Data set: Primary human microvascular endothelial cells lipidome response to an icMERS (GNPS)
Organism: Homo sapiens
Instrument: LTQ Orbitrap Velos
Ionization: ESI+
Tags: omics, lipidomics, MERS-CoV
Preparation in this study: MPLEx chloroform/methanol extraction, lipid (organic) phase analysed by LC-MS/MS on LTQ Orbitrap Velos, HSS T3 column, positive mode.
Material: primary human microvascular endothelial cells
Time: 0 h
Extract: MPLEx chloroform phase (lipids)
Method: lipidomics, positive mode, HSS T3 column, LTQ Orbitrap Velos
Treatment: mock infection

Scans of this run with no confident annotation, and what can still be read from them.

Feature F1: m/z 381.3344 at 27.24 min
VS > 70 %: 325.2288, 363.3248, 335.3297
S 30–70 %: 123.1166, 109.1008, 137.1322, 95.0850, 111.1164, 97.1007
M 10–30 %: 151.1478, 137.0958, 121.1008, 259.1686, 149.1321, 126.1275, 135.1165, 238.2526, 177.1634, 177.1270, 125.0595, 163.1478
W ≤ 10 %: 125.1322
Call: Composition C24H45O3+; not identified further. Confidence 0.98.
Peak formulas, by exact mass: 363.3248 = C24H43O2+ loss of H2O; 335.3297 = C23H43O+ loss of CH2O2; 177.1634 = C13H21+; 177.1270 = C12H17O+; 163.1478 = C12H19+; 151.1478 = C11H19+; 149.1321 = C11H17+; 137.1322 = C10H17+; 137.0958 = C9H13O+; 135.1165 = C10H15+; 125.1322 = C9H17+; 125.0595 = C7H9O2+; 123.1166 = C9H15+; 121.1008 = C9H13+; 111.1164 = C8H15+; 109.1008 = C8H13+; 97.1007 = C7H13+; 95.0850 = C7H11+

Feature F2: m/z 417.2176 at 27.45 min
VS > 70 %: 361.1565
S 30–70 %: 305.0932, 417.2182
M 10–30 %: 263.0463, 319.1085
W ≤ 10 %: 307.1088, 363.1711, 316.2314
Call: Losses from the precursor: C4H8 to 361.1565. Tentative formulas, best first: C24H34O4P+, score 0.37.

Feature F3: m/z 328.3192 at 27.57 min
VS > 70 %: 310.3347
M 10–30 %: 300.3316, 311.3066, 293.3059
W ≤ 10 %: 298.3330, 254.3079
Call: Composition C20H42NO2+; not identified further. A better scan would help confirm this. Much of the strong signal is not assigned to this ion.

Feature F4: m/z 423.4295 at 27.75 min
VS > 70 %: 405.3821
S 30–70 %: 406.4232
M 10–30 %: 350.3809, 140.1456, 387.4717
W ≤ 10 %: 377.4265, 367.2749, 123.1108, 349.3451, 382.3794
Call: Composition C27H55N2O+; not identified further. A better scan would help confirm this. Much of the strong signal is not assigned to this ion.

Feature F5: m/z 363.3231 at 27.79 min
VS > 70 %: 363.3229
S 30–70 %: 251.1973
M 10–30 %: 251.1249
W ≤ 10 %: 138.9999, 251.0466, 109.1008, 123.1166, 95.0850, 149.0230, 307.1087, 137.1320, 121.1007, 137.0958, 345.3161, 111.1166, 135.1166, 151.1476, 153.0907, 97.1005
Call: By mass alone: 137.1320 C10H17+, 123.1166 C9H15+, 121.1007 C9H13+, 109.1008 C8H13+, 95.0850 C7H11+.

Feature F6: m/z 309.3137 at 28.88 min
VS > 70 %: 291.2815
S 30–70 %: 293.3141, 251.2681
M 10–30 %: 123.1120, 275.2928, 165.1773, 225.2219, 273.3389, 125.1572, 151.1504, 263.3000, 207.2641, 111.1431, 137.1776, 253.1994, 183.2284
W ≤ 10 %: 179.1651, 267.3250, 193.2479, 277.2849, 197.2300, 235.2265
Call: Composition C21H41O+; not identified further. A better scan would help confirm this. Much of the strong signal is not assigned to this ion.

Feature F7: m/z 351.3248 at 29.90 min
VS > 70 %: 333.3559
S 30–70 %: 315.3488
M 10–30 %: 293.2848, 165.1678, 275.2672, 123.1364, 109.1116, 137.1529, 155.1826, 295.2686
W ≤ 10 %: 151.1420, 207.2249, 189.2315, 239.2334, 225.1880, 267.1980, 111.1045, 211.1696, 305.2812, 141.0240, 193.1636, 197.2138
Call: Composition C23H43O2+; not identified further. A better scan would help confirm this. Much of the strong signal is not assigned to this ion.

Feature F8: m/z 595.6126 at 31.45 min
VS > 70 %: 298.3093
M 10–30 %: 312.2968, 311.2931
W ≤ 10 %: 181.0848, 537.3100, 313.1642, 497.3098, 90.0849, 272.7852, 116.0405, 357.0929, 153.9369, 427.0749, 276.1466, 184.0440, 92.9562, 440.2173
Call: Ion formula probably C38H79N2O2+. Confidence 0.81.
Peak formulas, by exact mass: 311.2931 = C20H39O2+; 298.3093 = C19H40NO+

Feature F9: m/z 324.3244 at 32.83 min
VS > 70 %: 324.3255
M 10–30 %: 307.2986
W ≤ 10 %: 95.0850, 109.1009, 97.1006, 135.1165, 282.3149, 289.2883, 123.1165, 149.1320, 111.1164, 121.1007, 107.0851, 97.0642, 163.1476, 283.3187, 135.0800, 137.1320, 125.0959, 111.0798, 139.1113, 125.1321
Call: Tentatively the lipid FA 21:1 amide (C21H41NO, [M+H]+). Confidence 0.63.
Peak formulas, by exact mass: 324.3255 = C21H42NO+ (precursor); 307.2986 = C21H39O+ loss of NH3; 289.2883 = C21H37+ loss of H2O + NH3; 282.3149 = C19H40N+ loss of C2H2O; 163.1476 = C12H19+; 149.1320 = C11H17+; 139.1113 = C9H15O+; 137.1320 = C10H17+; 135.1165 = C10H15+; 125.1321 = C9H17+; 125.0959 = C8H13O+; 123.1165 = C9H15+; 121.1007 = C9H13+; 111.1164 = C8H15+; 111.0798 = C7H11O+; 109.1009 = C8H13+; 107.0851 = C8H11+; 97.1006 = C7H13+; 97.0642 = C6H9O+; 95.0850 = C7H11+

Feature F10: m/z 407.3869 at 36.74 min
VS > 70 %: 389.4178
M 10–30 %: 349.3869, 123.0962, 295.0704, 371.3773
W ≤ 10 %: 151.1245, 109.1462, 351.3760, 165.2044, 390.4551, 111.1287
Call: Composition C27H51O2+; not identified further. A better scan would help confirm this. Much of the strong signal is not assigned to this ion.

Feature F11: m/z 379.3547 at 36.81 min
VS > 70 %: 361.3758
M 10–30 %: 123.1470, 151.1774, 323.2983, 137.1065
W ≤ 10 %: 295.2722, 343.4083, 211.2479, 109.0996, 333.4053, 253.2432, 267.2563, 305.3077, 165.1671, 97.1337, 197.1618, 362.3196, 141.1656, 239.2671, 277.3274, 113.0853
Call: Ion formula probably C25H47O2+. A better scan would help confirm this. Much of the strong signal is not assigned to this ion.

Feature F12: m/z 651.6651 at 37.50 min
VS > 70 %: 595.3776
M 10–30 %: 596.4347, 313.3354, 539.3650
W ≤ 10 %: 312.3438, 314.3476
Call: Ion formula probably C42H85N2O2+. The selected precursor is its M+2 isotope peak.

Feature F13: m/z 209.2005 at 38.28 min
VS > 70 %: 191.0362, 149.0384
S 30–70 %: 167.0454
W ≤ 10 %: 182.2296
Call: Composition C13H25N2+; not identified further. A better scan would help confirm this. Much of the strong signal is not assigned to this ion.

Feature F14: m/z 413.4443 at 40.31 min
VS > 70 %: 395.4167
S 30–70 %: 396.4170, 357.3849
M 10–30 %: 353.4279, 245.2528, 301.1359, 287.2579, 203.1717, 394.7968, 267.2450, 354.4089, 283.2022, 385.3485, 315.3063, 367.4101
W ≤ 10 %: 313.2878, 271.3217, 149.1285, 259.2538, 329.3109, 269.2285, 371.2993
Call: Losses from the precursor: NH3 to 396.4170.

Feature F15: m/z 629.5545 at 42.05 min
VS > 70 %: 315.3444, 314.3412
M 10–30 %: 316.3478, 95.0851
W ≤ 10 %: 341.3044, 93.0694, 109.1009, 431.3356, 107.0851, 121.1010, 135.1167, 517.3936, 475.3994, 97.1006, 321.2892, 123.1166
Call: By mass alone: 135.1167 C10H15+, 121.1010 C9H13+, 109.1009 C8H13+, 107.0851 C8H11+, 95.0851 C7H11+, 93.0694 C7H9+.

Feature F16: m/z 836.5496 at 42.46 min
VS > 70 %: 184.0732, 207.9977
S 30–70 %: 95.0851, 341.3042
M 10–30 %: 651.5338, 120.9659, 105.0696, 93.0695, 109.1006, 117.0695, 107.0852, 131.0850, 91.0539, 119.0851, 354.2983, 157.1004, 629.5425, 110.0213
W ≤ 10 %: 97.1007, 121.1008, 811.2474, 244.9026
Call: By mass alone: 157.1004 C12H13+, 131.0850 C10H11+, 121.1008 C9H13+, 119.0851 C9H11+, 117.0695 C9H9+, 109.1006 C8H13+, 107.0852 C8H11+, 105.0696 C8H9+, 97.1007 C7H13+, 95.0851 C7H11+, 93.0695 C7H9+, 91.0539 C7H7+. Often a marker: 91.0539 (benzyl or tropylium); isomers are possible.

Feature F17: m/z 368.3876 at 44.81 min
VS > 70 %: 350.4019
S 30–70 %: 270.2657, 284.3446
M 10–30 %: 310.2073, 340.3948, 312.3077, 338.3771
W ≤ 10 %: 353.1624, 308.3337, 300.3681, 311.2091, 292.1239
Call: Ion formula probably C24H50NO+.

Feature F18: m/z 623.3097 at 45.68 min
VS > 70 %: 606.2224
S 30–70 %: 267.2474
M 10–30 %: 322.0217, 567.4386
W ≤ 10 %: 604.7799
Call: Ion formula probably C38H43N2O6+. Much of the strong signal is not assigned to this ion.

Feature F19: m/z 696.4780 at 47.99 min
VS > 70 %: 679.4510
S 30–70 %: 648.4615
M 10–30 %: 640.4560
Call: Losses from the precursor: NH3 to 679.4510. Tentative formulas, best first: C35H71NO10P+, score 0.42.

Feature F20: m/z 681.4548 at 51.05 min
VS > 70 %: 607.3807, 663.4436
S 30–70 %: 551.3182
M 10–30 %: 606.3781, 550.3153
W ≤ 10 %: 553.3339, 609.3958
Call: Losses from the precursor: H2O to 663.4436. Tentative formulas, best first: C38H65O10+, score 0.89. Top candidate: [M+H]+ of C38H64O10. Assuming C38H65O10+: fragment formulas: 663.4436 C38H63O9+, 609.3958 C34H57O9+, 607.3807 C34H55O9+, 553.3339 C30H49O9+, 551.3182 C30H47O9+.

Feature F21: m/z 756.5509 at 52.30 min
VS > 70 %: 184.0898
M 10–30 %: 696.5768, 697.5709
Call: Ion formula probably C42H79NO8P+. A better scan would help confirm this.

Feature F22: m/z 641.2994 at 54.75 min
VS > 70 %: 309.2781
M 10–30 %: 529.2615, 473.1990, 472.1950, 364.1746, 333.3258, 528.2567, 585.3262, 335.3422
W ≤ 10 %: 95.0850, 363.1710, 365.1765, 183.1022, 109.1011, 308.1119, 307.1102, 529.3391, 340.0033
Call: By mass alone: 109.1011 C8H13+, 95.0850 C7H11+.
